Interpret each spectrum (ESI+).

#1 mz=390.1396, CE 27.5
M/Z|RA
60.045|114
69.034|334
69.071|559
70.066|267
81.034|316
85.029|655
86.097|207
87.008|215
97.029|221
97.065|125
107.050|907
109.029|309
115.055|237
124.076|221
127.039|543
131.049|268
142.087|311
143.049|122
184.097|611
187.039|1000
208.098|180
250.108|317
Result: C16H24NO10+; most likely C16H23NO10 as [M+H]+. No structure assigned.
Fragment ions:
  60.045 C2H6NO+
  69.034 C4H5O+
  69.071 C5H9+
  70.066 C4H8N+
  81.034 C5H5O+
  85.029 C4H5O2+
  86.097 C5H12N+
  87.008 C3H3O3+
  97.029 C5H5O2+
  97.065 C6H9O+
  107.050 C7H7O+
  109.029 C6H5O2+
  115.055 C9H7+
  124.076 C7H10NO+
  127.039 C6H7O3+
  131.049 C9H7O+
  142.087 C7H12NO2+
  143.049 C10H7O+
  184.097 C9H14NO3+
  187.039 C11H7O3+
  208.098 C11H14NO3+
  250.108 C13H16NO4+

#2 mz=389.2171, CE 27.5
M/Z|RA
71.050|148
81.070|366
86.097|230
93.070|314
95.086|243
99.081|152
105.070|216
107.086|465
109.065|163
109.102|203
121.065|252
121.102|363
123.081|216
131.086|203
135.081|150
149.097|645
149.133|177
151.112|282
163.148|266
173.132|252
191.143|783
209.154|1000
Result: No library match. No confident formula. Mass differences fit C6H12O6 to 209.154. Fragments with one fitting formula: 163.148 C12H19+, 151.112 C10H15O+, 149.133 C11H17+, 149.097 C10H13O+, 135.081 C9H11O+, 131.086 C10H11+, 123.081 C8H11O+, 121.102 C9H13+, 121.065 C8H9O+, 109.102 C8H13+, 109.065 C7H9O+, 107.086 C8H11+, 105.070 C8H9+, 99.081 C6H11O+, 95.086 C7H11+, 93.070 C7H9+, 86.097 C5H12N+, 81.070 C6H9+, 71.050 C4H7O+. Possible markers: 86.097 (leucine or isoleucine immonium).

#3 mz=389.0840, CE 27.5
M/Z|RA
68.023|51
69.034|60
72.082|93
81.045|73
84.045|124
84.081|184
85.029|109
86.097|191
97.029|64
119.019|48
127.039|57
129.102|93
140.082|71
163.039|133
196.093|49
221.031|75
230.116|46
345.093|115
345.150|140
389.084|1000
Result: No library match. No confident formula. Fragments with one fitting formula: 140.082 C6H10N3O+, 129.102 C6H13N2O+, 127.039 C6H7O3+, 86.097 C5H12N+, 85.029 C4H5O2+, 84.081 C5H10N+, 81.045 C4H5N2+. Possible markers: 86.097 (leucine or isoleucine immonium), 84.081 (lysine or pipecolate immonium).

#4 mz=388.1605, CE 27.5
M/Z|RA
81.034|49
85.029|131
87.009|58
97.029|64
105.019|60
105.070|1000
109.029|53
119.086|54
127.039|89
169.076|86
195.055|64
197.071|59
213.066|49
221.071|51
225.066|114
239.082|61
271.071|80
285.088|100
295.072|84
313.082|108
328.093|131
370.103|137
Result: C17H26NO9+; most likely C17H22O9 as [M+NH4]+. No structure assigned.
Fragment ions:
  81.034 C5H5O+
  85.029 C4H5O2+
  87.009 C3H3O3+
  97.029 C5H5O2+
  105.019 C3H5O4+
  105.070 C8H9+
  109.029 C6H5O2+
  119.086 C9H11+
  127.039 C6H7O3+

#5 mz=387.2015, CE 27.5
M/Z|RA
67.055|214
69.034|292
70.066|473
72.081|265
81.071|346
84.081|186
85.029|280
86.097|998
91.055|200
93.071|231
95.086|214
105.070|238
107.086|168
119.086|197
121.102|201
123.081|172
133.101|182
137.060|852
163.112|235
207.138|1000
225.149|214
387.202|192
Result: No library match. No confident formula. Mass differences fit C6H10O5 to 225.149, C6H12O6 to 207.138. Fragments with one fitting formula: 163.112 C11H15O+, 133.101 C10H13+, 123.081 C8H11O+, 121.102 C9H13+, 119.086 C9H11+, 107.086 C8H11+, 105.070 C8H9+, 95.086 C7H11+, 93.071 C7H9+, 91.055 C7H7+, 86.097 C5H12N+, 84.081 C5H10N+. Possible markers: 91.055 (benzyl or tropylium), 86.097 (leucine or isoleucine immonium), 84.081 (lysine or pipecolate immonium).

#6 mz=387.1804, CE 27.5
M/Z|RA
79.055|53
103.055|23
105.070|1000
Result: [M+H]+ of C22H26O6; best candidate, uncertain: Cc1ccc(C2OC3COC(c4ccc(C)cc4)OC3C(C(O)CO)O2)cc1.
Ranked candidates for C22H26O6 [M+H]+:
  Cc1ccc(C2OC3COC(c4ccc(C)cc4)OC3C(C(O)CO)O2)cc1, p=0.59
  other, p=0.41
Fragment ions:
  79.055 C6H7+
  105.070 C8H9+

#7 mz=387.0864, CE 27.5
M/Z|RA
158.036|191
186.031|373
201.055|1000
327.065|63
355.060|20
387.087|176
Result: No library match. Candidate ion formulas, none certain: C23H15O6+ 0.88. If C23H15O6+: fragments: 327.065 C21H11O4+, 201.055 C12H9O3+.

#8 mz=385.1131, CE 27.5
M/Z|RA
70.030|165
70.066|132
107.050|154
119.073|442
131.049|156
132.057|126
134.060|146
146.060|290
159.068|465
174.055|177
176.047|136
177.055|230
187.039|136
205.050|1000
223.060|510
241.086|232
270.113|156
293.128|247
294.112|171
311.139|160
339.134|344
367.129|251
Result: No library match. Candidate ion formulas, none certain: C14H23N2NaO7P+ 0.16. Mass differences fit C6H10O5 to 223.060, C6H12O6 to 205.050. Fragments with one fitting formula: 107.050 C7H7O+.

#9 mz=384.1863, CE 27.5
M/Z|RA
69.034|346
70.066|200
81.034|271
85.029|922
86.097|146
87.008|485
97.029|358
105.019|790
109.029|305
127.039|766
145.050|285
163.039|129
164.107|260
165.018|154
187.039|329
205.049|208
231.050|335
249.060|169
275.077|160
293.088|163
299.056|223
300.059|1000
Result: Ion formula C15H30NO10+; adduct and structure open.
Fragment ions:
  69.034 C4H5O+
  81.034 C5H5O+
  85.029 C4H5O2+
  87.008 C3H3O3+
  97.029 C5H5O2+
  105.019 C3H5O4+
  109.029 C6H5O2+
  127.039 C6H7O3+
  145.050 C6H9O4+
  163.039 C9H7O3+
  164.107 C10H14NO+
  165.018 C8H5O4+
  187.039 C11H7O3+
  205.049 C11H9O4+

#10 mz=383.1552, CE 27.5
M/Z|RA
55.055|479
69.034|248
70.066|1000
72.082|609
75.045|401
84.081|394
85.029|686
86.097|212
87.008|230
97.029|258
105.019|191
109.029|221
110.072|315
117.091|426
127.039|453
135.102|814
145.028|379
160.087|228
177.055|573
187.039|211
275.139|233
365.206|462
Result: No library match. No confident formula. Fragments with one fitting formula: 160.087 C9H10N3+, 135.102 C6H15O3+, 127.039 C6H7O3+, 117.091 C6H13O2+, 110.072 C5H8N3+, 109.029 C6H5O2+, 105.019 C3H5O4+, 97.029 C5H5O2+, 87.008 C3H3O3+, 86.097 C5H12N+, 84.081 C5H10N+. Possible markers: 110.072 (histidine immonium), 86.097 (leucine or isoleucine immonium), 84.081 (lysine or pipecolate immonium).

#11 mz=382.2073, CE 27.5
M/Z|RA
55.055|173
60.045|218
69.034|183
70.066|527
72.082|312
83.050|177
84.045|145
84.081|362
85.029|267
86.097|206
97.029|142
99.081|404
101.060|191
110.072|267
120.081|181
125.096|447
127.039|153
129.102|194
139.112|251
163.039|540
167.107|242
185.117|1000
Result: Tentative composition C16H32NO9+.
Fragment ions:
  55.055 C4H7+
  69.034 C4H5O+
  83.050 C5H7O+
  85.029 C4H5O2+
  97.029 C5H5O2+
  99.081 C6H11O+
  101.060 C5H9O2+
  125.096 C8H13O+
  127.039 C6H7O3+
  139.112 C9H15O+
  163.039 C9H7O3+
  167.107 C10H15O2+
  185.117 C10H17O3+

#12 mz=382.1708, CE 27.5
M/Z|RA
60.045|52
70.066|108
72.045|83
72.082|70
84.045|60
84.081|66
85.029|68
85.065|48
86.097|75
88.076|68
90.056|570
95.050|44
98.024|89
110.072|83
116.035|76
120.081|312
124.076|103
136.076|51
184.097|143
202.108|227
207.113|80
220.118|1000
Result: Tentatively CC(C)(COC1OC(CO)C(O)C(O)C1O)C(O)C(=O)NCCC(=O)O or a related isomer (C15H27NO10, [M+H]+). Likely class: Fatty Acyls.
Ranked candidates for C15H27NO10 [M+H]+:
  CC(C)(COC1OC(CO)C(O)C(O)C1O)C(O)C(=O)NCCC(=O)O, p=0.10
  other, p=0.90
Fragment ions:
  60.045 C2H6NO+
  70.066 C4H8N+
  72.045 C3H6NO+
  72.082 C4H10N+
  84.045 C4H6NO+
  84.081 C5H10N+
  85.029 C4H5O2+
  85.065 C5H9O+
  86.097 C5H12N+
  88.076 C4H10NO+
  90.056 C3H8NO2+
  95.050 C6H7O+
  98.024 C4H4NO2+
  116.035 C4H6NO3+
  120.081 C8H10N+
  124.076 C7H10NO+
  136.076 C8H10NO+
  184.097 C9H14NO3+
  202.108 C9H16NO4+
  220.118 C9H18NO5+

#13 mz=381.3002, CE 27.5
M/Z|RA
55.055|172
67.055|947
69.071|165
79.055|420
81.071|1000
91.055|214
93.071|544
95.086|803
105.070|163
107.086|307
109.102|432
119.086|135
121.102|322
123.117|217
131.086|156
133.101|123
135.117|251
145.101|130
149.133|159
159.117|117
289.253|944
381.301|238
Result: C23H41O4+; most likely C23H40O4 as [M+H]+. No structure assigned. Likely class: Glycerolipids.
Fragment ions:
  55.055 C4H7+
  67.055 C5H7+
  69.071 C5H9+
  79.055 C6H7+
  81.071 C6H9+
  91.055 C7H7+
  93.071 C7H9+
  95.086 C7H11+
  105.070 C8H9+
  107.086 C8H11+
  109.102 C8H13+
  119.086 C9H11+
  121.102 C9H13+
  123.117 C9H15+
  131.086 C10H11+
  133.101 C10H13+
  135.117 C10H15+
  145.101 C11H13+
  149.133 C11H17+
  159.117 C12H15+
  289.253 C20H33O+ (C3H8O3 lost)
  381.301 precursor

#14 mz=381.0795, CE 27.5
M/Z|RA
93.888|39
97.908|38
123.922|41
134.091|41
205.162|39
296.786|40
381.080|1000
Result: Reads as inorganic or metal-containing ion.

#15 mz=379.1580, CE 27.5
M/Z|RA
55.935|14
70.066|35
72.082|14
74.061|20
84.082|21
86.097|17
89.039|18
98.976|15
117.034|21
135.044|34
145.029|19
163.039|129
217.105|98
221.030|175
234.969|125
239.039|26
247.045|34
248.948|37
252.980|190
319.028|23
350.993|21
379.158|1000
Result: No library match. No confident formula. Mass differences fit C6H10O5 to 217.105. Fragments with one fitting formula: 89.039 C7H5+.

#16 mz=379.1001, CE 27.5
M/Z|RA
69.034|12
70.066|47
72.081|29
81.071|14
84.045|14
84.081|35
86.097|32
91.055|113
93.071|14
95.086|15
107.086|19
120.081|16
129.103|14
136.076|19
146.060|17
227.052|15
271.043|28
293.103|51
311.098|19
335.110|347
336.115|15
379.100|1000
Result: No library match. No confident formula. Mass differences fit CO2 to 335.110. Fragments with one fitting formula: 136.076 C8H10NO+, 107.086 C8H11+, 91.055 C7H7+, 86.097 C5H12N+, 84.081 C5H10N+. Possible markers: 91.055 (benzyl or tropylium).

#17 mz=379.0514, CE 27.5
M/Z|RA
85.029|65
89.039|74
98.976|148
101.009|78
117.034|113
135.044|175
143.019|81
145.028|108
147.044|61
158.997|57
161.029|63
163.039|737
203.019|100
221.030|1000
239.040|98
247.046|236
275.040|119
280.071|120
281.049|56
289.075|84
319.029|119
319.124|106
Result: Probably not a sample metabolite as such: calcium adduct ion, CaC14H17N3O5S+.

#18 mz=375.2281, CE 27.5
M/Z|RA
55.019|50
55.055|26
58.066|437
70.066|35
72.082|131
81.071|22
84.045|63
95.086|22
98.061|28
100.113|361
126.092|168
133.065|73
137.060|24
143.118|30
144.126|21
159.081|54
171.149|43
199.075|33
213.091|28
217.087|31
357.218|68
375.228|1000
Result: C21H31N2O4+; most likely C21H30N2O4 as [M+H]+. No structure assigned.
Fragment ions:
  55.019 C3H3O+
  55.055 C4H7+
  58.066 C3H8N+
  70.066 C4H8N+
  72.082 C4H10N+
  81.071 C6H9+
  84.045 C4H6NO+
  95.086 C7H11+
  98.061 C5H8NO+
  100.113 C6H14N+
  126.092 C7H12NO+
  133.065 C9H9O+
  137.060 C8H9O2+
  143.118 C7H15N2O+
  159.081 C11H11O+
  171.149 C9H19N2O+
  199.075 C13H11O2+
  213.091 C14H13O2+
  217.087 C13H13O3+
  357.218 C21H29N2O3+ (H2O lost)
  375.228 precursor

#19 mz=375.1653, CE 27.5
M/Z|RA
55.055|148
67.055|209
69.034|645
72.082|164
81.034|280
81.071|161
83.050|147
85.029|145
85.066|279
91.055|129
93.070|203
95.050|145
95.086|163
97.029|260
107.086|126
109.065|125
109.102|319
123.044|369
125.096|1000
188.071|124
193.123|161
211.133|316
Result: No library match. No confident formula. Fragments with one fitting formula: 125.096 C8H13O+, 123.044 C7H7O2+, 109.102 C8H13+, 109.065 C7H9O+, 107.086 C8H11+, 97.029 C5H5O2+, 95.086 C7H11+, 95.050 C6H7O+, 93.070 C7H9+, 91.055 C7H7+, 85.029 C4H5O2+.

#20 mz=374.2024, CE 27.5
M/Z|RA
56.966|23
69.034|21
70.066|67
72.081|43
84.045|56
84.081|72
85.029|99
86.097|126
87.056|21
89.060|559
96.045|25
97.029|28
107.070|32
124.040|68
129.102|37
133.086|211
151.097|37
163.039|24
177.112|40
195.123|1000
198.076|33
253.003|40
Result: Tentatively OCCOCCOCCOCCOC1OC(CO)C(O)C(O)C1O or a related isomer (C14H28O10, [M+NH4]+). Likely class: Organooxygen compounds.
Ranked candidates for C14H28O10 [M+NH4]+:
  OCCOCCOCCOCCOC1OC(CO)C(O)C(O)C1O, p=0.65
  other, p=0.35
Fragment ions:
  85.029 C4H5O2+
  89.060 C4H9O2+
  133.086 C6H13O3+
  177.112 C8H17O4+
  195.123 C8H19O5+

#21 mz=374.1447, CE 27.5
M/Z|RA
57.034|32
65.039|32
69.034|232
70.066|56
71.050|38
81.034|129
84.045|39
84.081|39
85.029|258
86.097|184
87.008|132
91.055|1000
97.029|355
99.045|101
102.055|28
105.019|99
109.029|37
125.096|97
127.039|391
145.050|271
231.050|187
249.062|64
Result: Tentatively O=C(O)CC(=O)OCC1OC(OCc2ccccc2)C(O)C(O)C1O or a related isomer (C16H20O9, [M+NH4]+). Likely class: Organooxygen compounds.
Ranked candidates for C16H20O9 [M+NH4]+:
  O=C(O)CC(=O)OCC1OC(OCc2ccccc2)C(O)C(O)C1O, p=0.54
  other, p=0.46
Fragment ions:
  69.034 C4H5O+
  81.034 C5H5O+
  85.029 C4H5O2+
  87.008 C3H3O3+
  91.055 C7H7+
  97.029 C5H5O2+
  99.045 C5H7O2+
  105.019 C3H5O4+
  125.096 C8H13O+
  127.039 C6H7O3+
  145.050 C6H9O4+
  231.050 C9H11O7+
  249.062 C9H13O8+

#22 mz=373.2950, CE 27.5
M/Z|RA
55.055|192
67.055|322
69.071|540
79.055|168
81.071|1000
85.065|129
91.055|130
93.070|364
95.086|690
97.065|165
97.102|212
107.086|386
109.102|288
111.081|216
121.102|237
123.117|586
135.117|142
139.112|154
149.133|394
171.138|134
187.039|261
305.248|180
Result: A weak lead: MG 18:1;O, C21H40O5, [M+H]+.
Fragment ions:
  55.055 C4H7+
  67.055 C5H7+
  69.071 C5H9+
  79.055 C6H7+
  81.071 C6H9+
  85.065 C5H9O+
  91.055 C7H7+
  93.070 C7H9+
  95.086 C7H11+
  97.065 C6H9O+
  97.102 C7H13+
  107.086 C8H11+
  109.102 C8H13+
  111.081 C7H11O+
  121.102 C9H13+
  123.117 C9H15+
  135.117 C10H15+
  139.112 C9H15O+
  149.133 C11H17+
  171.138 C10H19O2+
  305.248 C20H33O2+ (CH8O3 lost)

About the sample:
Organism listed for the study: Ficus carica
MS platform: Q Exactive
Title: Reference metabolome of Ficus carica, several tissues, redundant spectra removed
